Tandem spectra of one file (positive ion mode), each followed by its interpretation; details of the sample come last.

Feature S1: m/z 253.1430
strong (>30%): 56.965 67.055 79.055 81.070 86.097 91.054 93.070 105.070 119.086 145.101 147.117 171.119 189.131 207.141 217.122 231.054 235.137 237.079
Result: Precursor loses 2 H2O to 217.122. Small ions: 147.117 C11H15+, 145.101 C11H13+, 119.086 C9H11+, 105.070 C8H9+, 93.070 C7H9+, 91.054 C7H7+, 86.097 C5H12N+, 81.070 C6H9+, 79.055 C6H7+, 67.055 C5H7+. Often a marker: 91.054 (benzyl or tropylium), 86.097 (leucine or isoleucine immonium); isomers are possible. Retention time: 2.4 min.

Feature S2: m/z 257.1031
strong (>30%): 186.103 [C11H12N3+ (loss of C2HNO2)] 257.103 [C13H13N4O2+ (precursor)]
medium (5-30%): 86.096 187.106 214.098 [C12H12N3O+ (loss of HNCO)]
weak (<5%): 56.965 70.065 [C4H8N+ (loss of C9H5N3O2)] 72.081 81.071 [C6H9+ (loss of C7H4N4O2)] 95.087 107.050 [C7H7O+ (loss of C6H6N4O)] 116.072 137.098 139.114 186.069 210.139 211.149 215.101
Result: Likely Lumiflavin, Cc1cc2nc3c(O)nc(=O)nc-3n(C)c2cc1C (C13H12N4O2, [M+H]+). Likely class: Pteridines and derivatives. (p = 0.77). Retention time: 2.4 min.
Ranked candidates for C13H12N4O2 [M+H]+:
Lumiflavin, Cc1cc2nc3c(O)nc(=O)nc-3n(C)c2cc1C (77%)
other (23%)

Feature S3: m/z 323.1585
strong (>30%): 164.070 [C9H10NO2+ (loss of C7H13NO3)] 182.081 [C9H12NO3+ (loss of C7H11NO2)]
medium (5-30%): 124.076 [C7H10NO+ (loss of C9H13NO4)] 136.076 [C8H10NO+ (loss of C8H13NO4)] 165.074 183.085
weak (<5%): 70.065 81.070 83.086 86.096 125.079 126.091 138.091 150.055
Result: Tentative composition C16H23N2O5+. (p = 0.51). Retention time: 2.4 min.

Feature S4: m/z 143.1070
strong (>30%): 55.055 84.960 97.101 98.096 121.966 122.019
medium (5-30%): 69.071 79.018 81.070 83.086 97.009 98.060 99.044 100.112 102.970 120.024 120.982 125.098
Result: Likely formula C8H14O2 ([M+H]+, ion C8H15O2+). Much of the strong signal is not assigned to this ion. Retention time: 2.4 min.

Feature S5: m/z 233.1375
strong (>30%): 133.101 [C10H13+ (loss of CH8O5)] 151.112 [C10H15O+ (loss of CH6O4)] 215.128 [C11H19O4+ (loss of H2O)]
medium (5-30%): 56.965 67.055 [C5H7+ (loss of C6H14O5)] 81.070 [C6H9+ (loss of C5H12O5)] 91.054 [C7H7+ (loss of C4H14O5)] 105.070 [C8H9+ (loss of C3H12O5)] 107.086 [C8H11+ (loss of C3H10O5)] 109.101 [C8H13+ (loss of C3H8O5)] 134.107 148.078 161.096 [C11H13O+ (loss of H8O4)] 176.107 179.109 192.138 197.117 [C11H17O3+ (loss of 2 H2O)] 216.136
Result: [M+H]+ of C11H20O5; a weak lead is 3-hydroxyundecanedioic acid, O=C(O)CCCCCCCC(O)CC(=O)O or something close to it. (p = 0.50). Retention time: 2.5 min.
Ranked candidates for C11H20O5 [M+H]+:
3-hydroxyundecanedioic acid, O=C(O)CCCCCCCC(O)CC(=O)O (35%)
other (65%)

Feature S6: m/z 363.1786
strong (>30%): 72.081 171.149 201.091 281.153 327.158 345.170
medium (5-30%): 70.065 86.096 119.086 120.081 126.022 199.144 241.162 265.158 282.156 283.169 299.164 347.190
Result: Precursor loses H2O to 345.170, 2 H2O to 327.158, CH2O2 + H2O to 299.164. Small ions: 120.081 C8H10N+, 119.086 C9H11+, 86.096 C5H12N+, 72.081 C4H10N+, 70.065 C4H8N+. Often a marker: 120.081 (phenylalanine immonium), 86.096 (leucine or isoleucine immonium), 70.065 (proline immonium); isomers are possible. Retention time: 2.4 min.

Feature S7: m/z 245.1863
strong (>30%): 72.081 [C4H10N+ (loss of C8H15NO3)] 86.096 [C5H12N+ (loss of C7H13NO3)] 146.118 [C7H16NO2+ (loss of C5H9NO)] 152.073
medium (5-30%): 56.966 69.071 [C5H9+ (loss of C7H16N2O3)] 70.066 [C4H8N+ (loss of C8H17NO3)] 84.082 [C5H10N+ (loss of C7H15NO3)] 93.071 [C7H9+ (loss of C5H16N2O3)] 95.086 [C7H11+ (loss of C5H14N2O3)] 107.087 121.103 124.087 135.118 145.104 191.109 209.130 227.140
Result: [M+H]+ of C12H24N2O3; a weak lead is H-Leu-Ile-OH, CCC(C)C(NC(=O)C(N)CC(C)C)C(=O)O or something close to it. This scan alone may not settle the call. (p = 0.51). Retention time: 2.3 min.
Ranked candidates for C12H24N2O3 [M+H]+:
H-Leu-Ile-OH, CCC(C)C(NC(=O)C(N)CC(C)C)C(=O)O (20%)
Isoleucylisoleucine, CCC(C)C(N)C(=O)NC(C(=O)O)C(C)CC (8%)
Leucylleucine, CC(C)CC(N)C(=O)NC(CC(C)C)C(=O)O (6%)
H-Ile-Leu-OH, CCC(C)C(N)C(=O)NC(CC(C)C)C(=O)O (3%)
other (63%)

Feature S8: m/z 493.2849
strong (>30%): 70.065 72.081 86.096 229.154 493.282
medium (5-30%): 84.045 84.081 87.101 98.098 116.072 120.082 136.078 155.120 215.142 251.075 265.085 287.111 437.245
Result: Small ions: 98.098 C6H12N+, 86.096 C5H12N+, 84.081 C5H10N+, 84.045 C4H6NO+, 72.081 C4H10N+, 70.065 C4H8N+. Often a marker: 86.096 (leucine or isoleucine immonium), 70.065 (proline immonium); isomers are possible. Retention time: 2.3 min.

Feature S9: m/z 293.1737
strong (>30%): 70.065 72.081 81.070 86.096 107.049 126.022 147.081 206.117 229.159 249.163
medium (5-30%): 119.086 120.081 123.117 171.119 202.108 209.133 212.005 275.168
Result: Precursor loses CH2O2 + H2O to 229.159. Small ions: 123.117 C9H15+, 120.081 C8H10N+, 119.086 C9H11+, 86.096 C5H12N+, 81.070 C6H9+, 72.081 C4H10N+, 70.065 C4H8N+. Often a marker: 120.081 (phenylalanine immonium), 86.096 (leucine or isoleucine immonium), 70.065 (proline immonium); isomers are possible. Retention time: 2.4 min.

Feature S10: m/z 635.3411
strong (>30%): 70.065 [C4H8N+] 217.118 314.170 [C14H24N3O5+]
medium (5-30%): 86.096 [C5H12N+] 126.055 [C6H8NO2+] 183.149 [C10H19N2O+] 296.159 315.173
weak (<5%): 71.069 98.060 167.118 195.113 [C10H15N2O2+] 199.108 [C9H15N2O3+] 211.144 [C11H19N2O2+] 218.121 391.233 419.227 427.255 [C20H35N4O6+]
Result: Likely formula C30H46N6O9 ([M+H]+, ion C30H47N6O9+). (p = 0.78). Retention time: 2.3 min.
Ranked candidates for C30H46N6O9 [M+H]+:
CC(C)CC(NC(=O)C1CCCN1C(=O)C1CCC(=O)N1)C(=O)N1CCCC1C(=O)N1CCCC1C(=O)NC(C(=O)O)C(C)O (in silico) (12%)
other (88%)

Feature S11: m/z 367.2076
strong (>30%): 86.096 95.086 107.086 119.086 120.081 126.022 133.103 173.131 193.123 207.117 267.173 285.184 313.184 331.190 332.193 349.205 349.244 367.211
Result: Small ions: 120.081 C8H10N+, 119.086 C9H11+, 107.086 C8H11+, 95.086 C7H11+, 86.096 C5H12N+. Often a marker: 120.081 (phenylalanine immonium), 86.096 (leucine or isoleucine immonium); isomers are possible. Retention time: 2.5 min.

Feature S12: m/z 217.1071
strong (>30%): 111.044 [C6H7O2+ (loss of C4H10O3)] 155.070 [C8H11O3+ (loss of C2H6O2)] 173.081 [C8H13O4+ (loss of C2H4O)] 217.107 [C10H17O5+ (precursor)]
medium (5-30%): 55.055 [C4H7+ (loss of C6H10O5)] 83.049 [C5H7O+ (loss of C5H10O4)] 89.060 [C4H9O2+ (loss of C6H8O3)] 95.086 [C7H11+ (loss of C3H6O5)] 101.060 [C5H9O2+ (loss of C5H8O3)] 119.086 [C9H11+ (loss of CH6O5)] 129.055 [C6H9O3+ (loss of C4H8O2)] 137.096 [C9H13O+ (loss of CH4O4)] 156.073 165.091 174.084 199.096 [C10H15O4+ (loss of H2O)]
weak (<5%): 127.076 [C7H11O2+ (loss of C3H6O3)] 201.115
Result: Tentatively Lactone G (AA-DEG), O=C1CCCCC(=O)OCCOCCO1 (C10H16O5, [M+H]+). (p = 0.61). Retention time: 2.4 min.
Ranked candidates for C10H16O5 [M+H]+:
Lactone G (AA-DEG), O=C1CCCCC(=O)OCCOCCO1 (61%)
other (39%)

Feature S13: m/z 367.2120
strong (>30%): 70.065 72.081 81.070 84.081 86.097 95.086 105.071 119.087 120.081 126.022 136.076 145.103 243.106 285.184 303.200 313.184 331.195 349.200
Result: Precursor loses H2O to 349.200. Small ions: 120.081 C8H10N+, 95.086 C7H11+, 86.097 C5H12N+, 84.081 C5H10N+, 81.070 C6H9+, 72.081 C4H10N+, 70.065 C4H8N+. Often a marker: 120.081 (phenylalanine immonium), 86.097 (leucine or isoleucine immonium), 84.081 (lysine or pipecolate immonium); isomers are possible. Candidate ion formulas, none certain: C21H27N4O2+, score 0.25. Retention time: 2.3 min.

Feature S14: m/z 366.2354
strong (>30%): 86.096 [C5H12N+] 173.131 331.190 366.236 [C17H33N3NaO4+ (precursor)]
medium (5-30%): 70.065 [C4H8N+] 107.086 [C8H11+] 119.086 [C9H11+] 120.081 [C8H10N+] 145.101 [C11H13+] 182.081 [C9H12NO3+ (loss of C8H21N2NaO)] 201.124 253.156 267.174 285.184 313.184 332.193 349.204 349.244
Result: Likely formula C17H33N3O4 ([M+Na]+, ion C17H33N3NaO4+). This scan alone may not settle the call. (p = 0.85). Retention time: 2.5 min.

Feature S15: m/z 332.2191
strong (>30%): 86.096 [C5H12N+] 173.129 [C8H17N2O2+ (loss of C7H13NO3)]
medium (5-30%): 60.045 [C2H6NO+] 70.065 [C4H8N+] 72.081 [C4H10N+] 87.055 [C3H7N2O+] 87.100 107.086 [C8H11+] 120.081 [C8H10N+] 132.102 [C6H14NO2+] 145.101 [C11H13+ (loss of C4H17N3O5)] 174.132 201.124 [C9H17N2O3+ (loss of C6H13NO2)] 219.134 [C9H19N2O4+ (loss of C6H11NO)] 269.189 287.200
weak (<5%): 95.085 [C7H11+] 119.085 [C9H11+]
Result: [M+H]+ of C15H29N3O5; a weak lead is Ser-Ile-Leu, CCC(C)C(NC(=O)C(N)CO)C(=O)NC(CC(C)C)C(=O)O or something close to it. Likely class: Carboxylic acids and derivatives. (p = 0.51). Retention time: 2.3 min.

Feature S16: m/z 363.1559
strong (>30%): 152.071 [C8H10NO2+] 166.086 [C9H12NO2+ (loss of C9H11NO4)] 194.081 [C10H12NO3+ (loss of C8H11NO3)]
medium (5-30%): 70.065 [C4H8N+] 72.081 [C4H10N+] 86.096 [C5H12N+] 120.081 [C8H10N+] 121.065 [C8H9O+] 123.044 [C7H7O2+] 126.022 136.076 [C8H10NO+] 195.085 265.158 275.139 [C15H19N2O3+ (loss of C3H4O3)] 281.158 283.168 329.180 347.185
Result: Tentative composition C18H23N2O6+. This scan alone may not settle the call. (p = 0.71). Retention time: 2.5 min.

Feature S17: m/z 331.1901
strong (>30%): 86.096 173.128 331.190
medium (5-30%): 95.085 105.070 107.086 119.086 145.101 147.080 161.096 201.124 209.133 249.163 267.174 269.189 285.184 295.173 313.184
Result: Precursor loses CH2O2 to 285.184, CH2O2 + H2O to 267.174. Small ions: 145.101 C11H13+, 119.086 C9H11+, 107.086 C8H11+, 105.070 C8H9+, 95.085 C7H11+, 86.096 C5H12N+. Often a marker: 86.096 (leucine or isoleucine immonium); isomers are possible. Retention time: 2.4 min.

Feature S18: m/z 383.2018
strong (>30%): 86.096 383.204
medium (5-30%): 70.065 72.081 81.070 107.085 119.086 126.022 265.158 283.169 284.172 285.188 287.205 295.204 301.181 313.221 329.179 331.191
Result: Small ions: 119.086 C9H11+, 107.085 C8H11+, 86.096 C5H12N+, 81.070 C6H9+, 72.081 C4H10N+, 70.065 C4H8N+. Often a marker: 86.096 (leucine or isoleucine immonium), 70.065 (proline immonium); isomers are possible. Retention time: 2.5 min.

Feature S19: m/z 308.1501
strong (>30%): 126.022 [C2H8NO3S+ (loss of C11H18O2)] 147.117 [C11H15+ (loss of C2H11NO5S)] 164.070 [C9H10NO2+ (loss of C4H16O3S)]
medium (5-30%): 69.070 [C5H9+] 81.070 [C6H9+] 86.096 [C5H12N+] 95.085 [C7H11+] 105.070 [C8H9+] 107.086 [C8H11+] 121.101 [C9H13+ (loss of C4H13NO5S)] 123.117 [C9H15+ (loss of C4H11NO5S)] 136.076 [C8H10NO+ (loss of C5H16O4S)] 138.092 [C8H12NO+ (loss of C5H14O4S)] 165.074 165.127 [C11H17O+ (loss of C2H9NO4S)] 182.084 [C6H16NO3S+ (loss of C7H10O2)] 245.153 308.151 [C13H26NO5S+ (precursor)]
Result: Likely formula C13H25NO5S ([M+H]+, ion C13H26NO5S+). (p = 0.82). Retention time: 2.5 min.

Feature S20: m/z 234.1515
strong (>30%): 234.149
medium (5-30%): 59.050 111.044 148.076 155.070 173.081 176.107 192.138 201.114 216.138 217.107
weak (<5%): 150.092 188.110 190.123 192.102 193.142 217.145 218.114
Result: Precursor loses C2H6O to 188.110. Small ions: 59.050 C3H7O+. Retention time: 2.4 min.

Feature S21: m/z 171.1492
strong (>30%): 72.045 [C3H6NO+ (loss of C6H13N)] 89.071 [C3H9N2O+ (loss of C6H10)] 148.977 150.014 171.149 [C9H19N2O+ (precursor)]
medium (5-30%): 55.055 [C4H7+ (loss of C5H12N2O)] 67.055 [C5H7+ (loss of C4H12N2O)] 70.065 [C4H8N+ (loss of C5H11NO)] 83.086 [C6H11+ (loss of C3H8N2O)] 86.097 [C5H12N+ (loss of C4H7NO)] 107.952 109.101 [C8H13+ (loss of CH6N2O)] 111.045 122.019 125.961 130.967 132.006
weak (<5%): 111.082 [C7H11O+ (loss of C2H8N2)]
Result: Tentatively 3-Cyclohexyl-1,1-dimethylurea, CN(C)C(=O)NC1CCCCC1 (C9H18N2O, [M+H]+). (p = 0.61). Retention time: 2.5 min.
Ranked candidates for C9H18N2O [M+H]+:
3-Cyclohexyl-1,1-dimethylurea, CN(C)C(=O)NC1CCCCC1 (61%)
other (39%)

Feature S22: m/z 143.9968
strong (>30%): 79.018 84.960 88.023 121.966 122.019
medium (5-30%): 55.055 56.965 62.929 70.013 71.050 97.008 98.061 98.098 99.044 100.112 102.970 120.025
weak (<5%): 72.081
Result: Reads as inorganic or metal-containing ion. This scan alone may not settle the call. (p = 0.78). Retention time: 2.4 min.

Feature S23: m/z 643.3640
strong (>30%): 249.163 [C19H21+] 265.158 [C19H21O+] 311.163 315.195
medium (5-30%): 70.065 [C4H8N+] 86.097 [C5H12N+] 126.055 [C6H8NO2+] 145.101 [C11H13+] 185.096 [C13H13O+] 209.132 [C16H17+] 251.179 [C19H23+] 266.162 295.169 [C20H23O2+] 297.186 [C20H25O2+] 312.167 313.179 316.199 329.174
Result: Tentative composition C29H51N6O10+. This scan alone may not settle the call. (p = 0.69). Retention time: 2.5 min.

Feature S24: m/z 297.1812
strong (>30%): 86.096 [C5H12N+] 139.050 [C6H7N2O2+ (loss of C9H18O2)] 297.181 [C15H25N2O4+ (precursor)]
medium (5-30%): 81.070 [C6H9+] 110.071 121.040 [C6H5N2O+ (loss of C9H20O3)] 140.054
weak (<5%): 69.070 [C5H9+] 70.065 71.049 71.086 [C5H11+] 72.081 95.085 99.080 141.128 [C9H17O+ (loss of C6H8N2O3)] 195.117 251.180 255.145
Result: Tentative composition C15H25N2O4+. This ion alone may not settle the call. (p = 0.75). Retention time: 2.4 min.

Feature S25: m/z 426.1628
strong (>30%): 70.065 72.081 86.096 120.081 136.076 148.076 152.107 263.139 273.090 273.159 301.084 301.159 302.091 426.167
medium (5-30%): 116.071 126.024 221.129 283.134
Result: Small ions: 120.081 C8H10N+, 116.071 C5H10NO2+, 86.096 C5H12N+, 72.081 C4H10N+, 70.065 C4H8N+. Often a marker: 120.081 (phenylalanine immonium), 86.096 (leucine or isoleucine immonium), 70.065 (proline immonium); isomers are possible. Retention time: 2.5 min.

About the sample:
Species: Mus musculus
MS platform: Q-Exactive
Preparation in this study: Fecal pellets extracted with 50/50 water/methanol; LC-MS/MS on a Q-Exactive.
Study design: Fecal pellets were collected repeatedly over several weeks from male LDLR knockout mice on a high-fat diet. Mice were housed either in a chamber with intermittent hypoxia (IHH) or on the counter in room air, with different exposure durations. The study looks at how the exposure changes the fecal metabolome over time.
Material: feces
Dose: 8 weeks
Setting: In chamber
Latitude and longitude as deposited: 32.84 N, 117.26 W
Treatment: intermittent hypoxia (IHH)
Time: collection 6
Cage: 1
Genotype: LDLR knockout
Extract: 50/50 water/methanol
Medium: high-fat diet
Data set: Mouse Fecal Metabolites
